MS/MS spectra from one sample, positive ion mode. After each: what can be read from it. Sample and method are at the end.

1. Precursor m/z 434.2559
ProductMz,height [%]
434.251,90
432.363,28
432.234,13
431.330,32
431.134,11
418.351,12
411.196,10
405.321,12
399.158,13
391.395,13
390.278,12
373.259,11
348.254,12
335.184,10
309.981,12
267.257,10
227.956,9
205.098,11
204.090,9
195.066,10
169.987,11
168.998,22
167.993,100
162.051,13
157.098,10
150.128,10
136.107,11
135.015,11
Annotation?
Mass differences fit C3H2O3 to 348.254. Low-mass fragments fit 150.128 C10H16N+. Retention time: 14.2 min.

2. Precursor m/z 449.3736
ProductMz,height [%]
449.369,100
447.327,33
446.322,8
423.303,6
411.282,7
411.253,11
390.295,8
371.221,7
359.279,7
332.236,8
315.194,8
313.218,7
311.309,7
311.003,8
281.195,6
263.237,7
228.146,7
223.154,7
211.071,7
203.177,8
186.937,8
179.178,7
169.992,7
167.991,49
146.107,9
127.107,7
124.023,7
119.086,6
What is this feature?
Mass differences fit C3H9N to 390.295. Retention time: 13.1 min.

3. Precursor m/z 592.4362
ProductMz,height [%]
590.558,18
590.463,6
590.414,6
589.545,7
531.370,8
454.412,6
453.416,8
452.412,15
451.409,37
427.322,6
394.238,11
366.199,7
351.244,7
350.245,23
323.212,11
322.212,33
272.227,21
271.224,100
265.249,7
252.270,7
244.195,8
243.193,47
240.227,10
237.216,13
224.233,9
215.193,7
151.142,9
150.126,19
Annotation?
Ion formula probably C31H63NO7P+. Class: Glycerophospholipids. (p = 0.57). Retention time: 13.1 min.
Peaks: 150.126 C10H16N+; 243.193 C14H27O3+; 252.270 C17H34N+; 265.249 C18H33O+; 271.224 C16H31O3+; 350.245 C17H37NO4P+; 366.199 C16H33NO6P+; 394.238 C18H37NO6P+

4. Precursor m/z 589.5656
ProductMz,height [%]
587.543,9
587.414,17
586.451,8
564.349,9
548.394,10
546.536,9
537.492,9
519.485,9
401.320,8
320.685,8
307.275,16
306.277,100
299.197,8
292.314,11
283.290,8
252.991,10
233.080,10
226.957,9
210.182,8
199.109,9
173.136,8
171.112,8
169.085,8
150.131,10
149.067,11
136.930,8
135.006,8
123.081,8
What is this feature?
Tentative formulas, best first: C38H73N2O2+ (42% of fragment height). Retention time: 12.6 min.

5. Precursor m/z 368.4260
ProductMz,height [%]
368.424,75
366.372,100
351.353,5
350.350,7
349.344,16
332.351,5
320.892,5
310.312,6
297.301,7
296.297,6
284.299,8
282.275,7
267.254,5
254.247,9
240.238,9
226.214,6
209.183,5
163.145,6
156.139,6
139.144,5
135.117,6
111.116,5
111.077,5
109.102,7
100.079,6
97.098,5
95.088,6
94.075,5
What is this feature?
Low-mass fragments fit 135.117 C10H15+, 111.116 C8H15+, 109.102 C8H13+. Retention time: 13.9 min.

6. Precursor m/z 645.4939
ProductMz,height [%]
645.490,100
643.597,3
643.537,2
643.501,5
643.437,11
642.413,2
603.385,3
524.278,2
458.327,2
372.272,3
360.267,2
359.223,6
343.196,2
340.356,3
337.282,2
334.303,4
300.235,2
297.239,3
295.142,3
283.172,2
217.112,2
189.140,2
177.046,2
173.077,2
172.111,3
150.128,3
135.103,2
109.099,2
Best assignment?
Low-mass fragments fit 150.128 C10H16N+. Retention time: 13.4 min.

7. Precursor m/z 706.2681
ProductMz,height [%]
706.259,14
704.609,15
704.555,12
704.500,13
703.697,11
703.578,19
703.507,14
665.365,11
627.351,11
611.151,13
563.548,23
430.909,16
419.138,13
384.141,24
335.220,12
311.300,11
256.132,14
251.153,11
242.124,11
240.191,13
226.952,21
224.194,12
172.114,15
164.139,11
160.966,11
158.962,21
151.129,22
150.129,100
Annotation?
Low-mass fragments fit 150.129 C10H16N+. Retention time: 14.4 min.

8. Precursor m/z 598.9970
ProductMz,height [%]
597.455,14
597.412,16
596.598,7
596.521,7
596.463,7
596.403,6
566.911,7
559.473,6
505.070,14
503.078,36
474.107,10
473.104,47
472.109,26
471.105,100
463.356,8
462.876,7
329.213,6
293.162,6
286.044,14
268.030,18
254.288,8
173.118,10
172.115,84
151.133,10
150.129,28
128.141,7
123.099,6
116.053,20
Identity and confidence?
Low-mass fragments fit 150.129 C10H16N+, 128.141 C8H18N+. Retention time: 13.9 min.

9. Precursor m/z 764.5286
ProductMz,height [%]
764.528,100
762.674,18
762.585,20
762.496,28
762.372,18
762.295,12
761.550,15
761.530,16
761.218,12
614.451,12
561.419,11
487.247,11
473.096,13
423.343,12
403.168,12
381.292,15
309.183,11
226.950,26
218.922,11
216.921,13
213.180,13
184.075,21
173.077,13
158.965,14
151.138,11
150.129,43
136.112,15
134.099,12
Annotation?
Ion formula probably C43H75NO8P+. Retention time: 14.4 min.

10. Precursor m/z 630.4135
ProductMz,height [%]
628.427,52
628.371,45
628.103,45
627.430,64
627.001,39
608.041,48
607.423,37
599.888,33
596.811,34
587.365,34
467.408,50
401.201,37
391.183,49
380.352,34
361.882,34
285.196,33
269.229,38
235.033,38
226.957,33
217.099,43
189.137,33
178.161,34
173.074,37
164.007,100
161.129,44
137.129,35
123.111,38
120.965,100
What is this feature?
Ion formula probably C31H62NNaO8P+. Retention time: 12.9 min.

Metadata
Sample origin: Veillonella sp. 6127
Mass spectrometer: maXis
Material: biofilm extract
Project: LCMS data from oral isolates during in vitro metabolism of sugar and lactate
Keywords: oral bacteria
MassIVE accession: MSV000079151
